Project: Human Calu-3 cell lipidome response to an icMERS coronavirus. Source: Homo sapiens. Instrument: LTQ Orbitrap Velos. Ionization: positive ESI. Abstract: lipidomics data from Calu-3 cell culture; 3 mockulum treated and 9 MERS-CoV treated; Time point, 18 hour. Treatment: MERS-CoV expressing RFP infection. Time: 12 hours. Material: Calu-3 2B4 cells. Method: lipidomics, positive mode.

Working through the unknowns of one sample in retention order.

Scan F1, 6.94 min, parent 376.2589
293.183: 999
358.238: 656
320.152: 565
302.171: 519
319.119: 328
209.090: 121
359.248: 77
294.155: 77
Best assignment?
Ion formula C21H34N3O3+; adduct and structure open. This scan alone may not settle the call.

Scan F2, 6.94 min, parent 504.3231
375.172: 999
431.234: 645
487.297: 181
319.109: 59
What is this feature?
Tentative composition C29H47NO4P+.
Chance of each structure for C29H43O4P [M+NH4]+: CC(C)(C)c1cc2c(c(C(C)(C)C)c1)OP(=O)(O)Oc1c(cc(C(C)(C)C)cc1C(C)(C)C)C2: 0.47; something else: 0.53
Assigned peaks: m/z 319.109 C17H20O4P+ loss of C12H27N; m/z 375.172 C21H28O4P+ loss of C8H19N; m/z 431.234 C25H36O4P+ loss of C4H11N; m/z 487.297 C29H44O4P+ loss of NH3

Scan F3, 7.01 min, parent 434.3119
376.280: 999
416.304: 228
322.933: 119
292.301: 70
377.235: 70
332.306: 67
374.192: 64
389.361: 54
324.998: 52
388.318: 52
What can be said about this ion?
Tentative composition C23H40N5O3+. This scan alone may not settle the call.

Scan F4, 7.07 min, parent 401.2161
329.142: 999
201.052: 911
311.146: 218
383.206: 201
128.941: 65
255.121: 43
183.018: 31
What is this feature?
Ion formula C20H33O8+; adduct and structure open. This scan alone may not settle the call. Some main peaks are unassigned, so the spectrum may be mixed.

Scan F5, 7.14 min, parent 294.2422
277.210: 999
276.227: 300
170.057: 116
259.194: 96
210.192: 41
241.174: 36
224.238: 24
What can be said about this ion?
Ion formula C18H32NO2+; adduct and structure open. Some main peaks are unassigned, so the spectrum may be mixed.

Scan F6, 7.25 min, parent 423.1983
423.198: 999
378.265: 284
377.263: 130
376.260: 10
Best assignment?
Ion formula C20H32NaO8+; adduct and structure open. Another ion of the same compound would help confirm this.

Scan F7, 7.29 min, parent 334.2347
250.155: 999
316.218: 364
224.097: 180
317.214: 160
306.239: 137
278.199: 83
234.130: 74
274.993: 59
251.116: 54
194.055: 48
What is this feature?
Ion formula C18H33NNaO3+; adduct and structure open. Another ion of the same compound would help confirm this.

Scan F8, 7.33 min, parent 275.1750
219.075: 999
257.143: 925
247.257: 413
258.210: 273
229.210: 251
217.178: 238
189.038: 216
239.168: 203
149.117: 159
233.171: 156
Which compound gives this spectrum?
Tentative composition C16H23N2O2+. This scan alone may not settle the call. Some main peaks are unassigned, so the spectrum may be mixed.

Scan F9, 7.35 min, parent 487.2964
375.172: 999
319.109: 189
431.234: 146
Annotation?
Tentatively CC(C)(C)c1cc2c(c(C(C)(C)C)c1)OP(=O)(O)Oc1c(cc(C(C)(C)C)cc1C(C)(C)C)C2 (C29H43O4P, [M+H]+). Class: Organic phosphoric acids and derivatives.
Chance of each structure for C29H43O4P [M+H]+: CC(C)(C)c1cc2c(c(C(C)(C)C)c1)OP(=O)(O)Oc1c(cc(C(C)(C)C)cc1C(C)(C)C)C2: 0.54; CC(C)(C)c1ccc2c(C(C)(C)C)c1Cc1c(C(C)(C)C)ccc(c1C(C)(C)C)OP(=O)(O)O2: 0.04; COP1(=O)Oc2c(cc(C(C)(C)C)cc2C(C)(C)C)-c2cc(C(C)(C)C)cc(C(C)(C)C)c2O1: 0.04; CC(C)(C)c1cc2c(c(C(C)(C)C)c1)Cc1c(cc(C(C)(C)C)cc1C(C)(C)C)OP(=O)(O)O2: 0.04; something else: 0.34
Assigned peaks: m/z 319.109 C17H20O4P+ loss of C12H24; m/z 375.172 C21H28O4P+ loss of C8H16; m/z 431.234 C25H36O4P+ loss of C4H8

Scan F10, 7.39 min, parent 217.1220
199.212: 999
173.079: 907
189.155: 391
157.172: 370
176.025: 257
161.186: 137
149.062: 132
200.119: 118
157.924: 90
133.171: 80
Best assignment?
Tentative composition C14H17O2+. This scan alone may not settle the call. Some main peaks are unassigned, so the spectrum may be mixed.

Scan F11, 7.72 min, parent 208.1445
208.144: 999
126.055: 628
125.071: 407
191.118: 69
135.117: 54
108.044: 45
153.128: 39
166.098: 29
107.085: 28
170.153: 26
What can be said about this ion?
Tentative composition C11H18N3O+.

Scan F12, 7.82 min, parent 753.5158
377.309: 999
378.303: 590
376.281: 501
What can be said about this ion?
Candidate ion formulas, none certain: C41H74N2O8P+ (91% of fragment height).

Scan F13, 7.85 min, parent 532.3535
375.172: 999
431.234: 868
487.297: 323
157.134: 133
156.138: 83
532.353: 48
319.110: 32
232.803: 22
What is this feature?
Neutral losses: C2H7N to 487.297. By mass alone: 157.134 C8H17N2O+, 156.138 C9H18NO+.

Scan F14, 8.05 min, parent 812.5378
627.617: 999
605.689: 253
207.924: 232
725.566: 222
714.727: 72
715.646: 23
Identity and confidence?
Tentative composition C44H79NO10P+. This scan alone may not settle the call. Some main peaks are unassigned, so the spectrum may be mixed.

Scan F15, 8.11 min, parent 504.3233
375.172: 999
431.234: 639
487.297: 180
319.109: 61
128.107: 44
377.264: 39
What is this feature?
Tentative composition C29H47NO4P+.
Chance of each structure for C29H43O4P [M+NH4]+: CC(C)(C)c1cc2c(c(C(C)(C)C)c1)OP(=O)(O)Oc1c(cc(C(C)(C)C)cc1C(C)(C)C)C2: 0.47; something else: 0.53
Assigned peaks: m/z 319.109 C17H20O4P+ loss of C12H27N; m/z 375.172 C21H28O4P+ loss of C8H19N; m/z 431.234 C25H36O4P+ loss of C4H11N; m/z 487.297 C29H44O4P+ loss of NH3

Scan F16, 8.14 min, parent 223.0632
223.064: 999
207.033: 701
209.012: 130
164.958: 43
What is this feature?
Likely siloxane background ion.

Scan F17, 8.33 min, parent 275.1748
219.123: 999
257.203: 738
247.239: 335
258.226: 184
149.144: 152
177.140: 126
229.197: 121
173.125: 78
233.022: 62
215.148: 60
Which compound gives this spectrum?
Tentative composition C16H23N2O2+. This scan alone may not settle the call. Some main peaks are unassigned, so the spectrum may be mixed.

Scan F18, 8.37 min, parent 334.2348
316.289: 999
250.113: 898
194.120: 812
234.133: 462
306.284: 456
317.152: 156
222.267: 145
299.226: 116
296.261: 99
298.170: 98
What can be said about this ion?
Ion formula C18H33NNaO3+; adduct and structure open. Another ion of the same compound would help confirm this.

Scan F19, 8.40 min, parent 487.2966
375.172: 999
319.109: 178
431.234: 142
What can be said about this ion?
Tentatively CC(C)(C)c1cc2c(c(C(C)(C)C)c1)OP(=O)(O)Oc1c(cc(C(C)(C)C)cc1C(C)(C)C)C2 (C29H43O4P, [M+H]+). Class: Organic phosphoric acids and derivatives.
Chance of each structure for C29H43O4P [M+H]+: CC(C)(C)c1cc2c(c(C(C)(C)C)c1)OP(=O)(O)Oc1c(cc(C(C)(C)C)cc1C(C)(C)C)C2: 0.54; CC(C)(C)c1ccc2c(C(C)(C)C)c1Cc1c(C(C)(C)C)ccc(c1C(C)(C)C)OP(=O)(O)O2: 0.04; COP1(=O)Oc2c(cc(C(C)(C)C)cc2C(C)(C)C)-c2cc(C(C)(C)C)cc(C(C)(C)C)c2O1: 0.04; CC(C)(C)c1cc2c(c(C(C)(C)C)c1)Cc1c(cc(C(C)(C)C)cc1C(C)(C)C)OP(=O)(O)O2: 0.04; something else: 0.34
Assigned peaks: m/z 319.109 C17H20O4P+ loss of C12H24; m/z 375.172 C21H28O4P+ loss of C8H16; m/z 431.234 C25H36O4P+ loss of C4H8

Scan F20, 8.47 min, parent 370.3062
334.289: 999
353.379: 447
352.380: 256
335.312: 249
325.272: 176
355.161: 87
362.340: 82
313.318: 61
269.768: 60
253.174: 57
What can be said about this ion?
Ion formula C20H40N3O3+; adduct and structure open. This scan alone may not settle the call.

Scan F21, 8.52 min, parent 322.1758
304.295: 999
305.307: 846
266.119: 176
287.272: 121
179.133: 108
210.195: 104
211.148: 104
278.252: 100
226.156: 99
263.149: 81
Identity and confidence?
Tentative composition C16H24N3O4+. This scan alone may not settle the call. Some main peaks are unassigned, so the spectrum may be mixed.

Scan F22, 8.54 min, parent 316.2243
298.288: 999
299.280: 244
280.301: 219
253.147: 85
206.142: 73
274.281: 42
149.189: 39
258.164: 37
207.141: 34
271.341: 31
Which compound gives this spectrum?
Ion formula C18H31NNaO2+; adduct and structure open. Another ion of the same compound would help confirm this. Some main peaks are unassigned, so the spectrum may be mixed.

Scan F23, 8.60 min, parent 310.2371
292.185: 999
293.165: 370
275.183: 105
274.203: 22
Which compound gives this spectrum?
Ion formula C18H32NO3+; adduct and structure open. This scan alone may not settle the call. Some main peaks are unassigned, so the spectrum may be mixed.

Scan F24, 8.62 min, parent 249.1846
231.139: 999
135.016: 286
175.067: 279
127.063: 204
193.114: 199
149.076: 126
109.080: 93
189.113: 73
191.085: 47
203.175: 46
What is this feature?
Tentative composition C16H25O2+. This scan alone may not settle the call. Some main peaks are unassigned, so the spectrum may be mixed.

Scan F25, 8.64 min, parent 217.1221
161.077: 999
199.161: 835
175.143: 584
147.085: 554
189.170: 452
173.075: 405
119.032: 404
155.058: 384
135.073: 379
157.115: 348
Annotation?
Ion formula C14H17O2+; adduct and structure open. This scan alone may not settle the call. Some main peaks are unassigned, so the spectrum may be mixed.

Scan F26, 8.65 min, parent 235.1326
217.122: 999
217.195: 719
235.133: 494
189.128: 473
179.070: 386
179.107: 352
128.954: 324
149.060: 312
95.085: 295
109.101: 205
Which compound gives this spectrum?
Likely formula C14H18O3 ([M+H]+, ion C14H19O3+).
Assigned peaks: m/z 95.085 C7H11+ loss of C7H8O3; m/z 109.101 C8H13+ loss of C6H6O3; m/z 149.060 C9H9O2+ loss of C5H10O; m/z 179.070 C10H11O3+ loss of C4H8; m/z 179.107 C11H15O2+ loss of C3H4O; m/z 189.128 C13H17O+ loss of CH2O2; m/z 217.122 C14H17O2+ loss of H2O; m/z 235.133 precursor

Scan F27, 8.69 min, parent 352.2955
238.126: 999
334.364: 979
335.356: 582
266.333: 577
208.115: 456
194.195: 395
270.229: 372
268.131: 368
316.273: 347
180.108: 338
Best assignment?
Tentative composition C20H38N3O2+. This scan alone may not settle the call. Some main peaks are unassigned, so the spectrum may be mixed.

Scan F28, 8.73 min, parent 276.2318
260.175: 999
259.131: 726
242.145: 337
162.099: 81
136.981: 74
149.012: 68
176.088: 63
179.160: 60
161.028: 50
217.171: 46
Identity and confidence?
Ion formula C18H30NO+; adduct and structure open. This scan alone may not settle the call. Some main peaks are unassigned, so the spectrum may be mixed.

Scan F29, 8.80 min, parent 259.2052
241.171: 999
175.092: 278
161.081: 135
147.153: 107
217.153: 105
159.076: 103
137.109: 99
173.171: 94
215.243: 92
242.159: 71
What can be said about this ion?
Ion formula C18H27O+; adduct and structure open. This scan alone may not settle the call. Some main peaks are unassigned, so the spectrum may be mixed.

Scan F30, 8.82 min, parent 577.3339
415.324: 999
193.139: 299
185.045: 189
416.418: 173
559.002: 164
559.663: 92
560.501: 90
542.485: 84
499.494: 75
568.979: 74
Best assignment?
Ion formula C30H50NaO9+; adduct and structure open. This scan alone may not settle the call.

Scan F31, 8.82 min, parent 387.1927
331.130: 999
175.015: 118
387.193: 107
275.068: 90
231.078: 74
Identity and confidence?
Candidate ion formulas, none certain: C19H32O6P+ (100% of fragment height); C24H28NaO3+ (100% of fragment height). If right, neutral C19H31O6P, [M+H]+. Under C19H32O6P+: fragments: 331.130 C15H24O6P+, 275.068 C11H16O6P+, 231.078 C10H16O4P+, 175.015 C6H8O4P+. Neutral losses: C4H8 to 331.130.

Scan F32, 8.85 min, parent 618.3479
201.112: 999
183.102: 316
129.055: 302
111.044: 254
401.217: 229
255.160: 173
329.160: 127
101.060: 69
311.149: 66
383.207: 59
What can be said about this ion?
Tentatively (AA-BD)3 cyclic, O=C1CCCCC(=O)OCCCCOC(=O)CCCCC(=O)OCCCCOC(=O)CCCCC(=O)OCCCCO1 (C30H48O12, [M+NH4]+). Class: Carboxylic acids and derivatives.
Chance of each structure for C30H48O12 [M+NH4]+: (AA-BD)3 cyclic, O=C1CCCCC(=O)OCCCCOC(=O)CCCCC(=O)OCCCCOC(=O)CCCCC(=O)OCCCCO1: 0.67; something else: 0.33
Assigned peaks: m/z 101.060 C5H9O2+; m/z 111.044 C6H7O2+; m/z 129.055 C6H9O3+; m/z 183.102 C10H15O3+; m/z 201.112 C10H17O4+; m/z 255.160 C14H23O4+; m/z 311.149 C16H23O6+; m/z 329.160 C16H25O7+; m/z 383.207 C20H31O7+; m/z 401.217 C20H33O8+

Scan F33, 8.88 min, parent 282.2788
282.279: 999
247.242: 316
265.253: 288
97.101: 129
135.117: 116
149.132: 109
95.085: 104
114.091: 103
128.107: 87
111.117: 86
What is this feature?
Tentatively the lipid FA 18:1 amide (C18H35NO, [M+H]+).
Assigned peaks: m/z 95.085 C7H11+ loss of C11H25NO; m/z 97.101 C7H13+ loss of C11H23NO; m/z 111.117 C8H15+ loss of C10H21NO; m/z 114.091 C6H12NO+ loss of C12H24; m/z 128.107 C7H14NO+ loss of C11H22; m/z 135.117 C10H15+ loss of C8H21NO; m/z 149.132 C11H17+ loss of C7H19NO; m/z 247.242 C18H31+ loss of H2O + NH3; m/z 265.253 C18H33O+ loss of NH3; m/z 282.279 precursor

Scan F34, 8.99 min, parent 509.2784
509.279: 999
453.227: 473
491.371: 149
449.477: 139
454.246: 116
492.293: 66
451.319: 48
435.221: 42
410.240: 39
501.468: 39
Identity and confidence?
Ion formula C29H43NaO4P+; adduct and structure open. Another ion of the same compound would help confirm this.
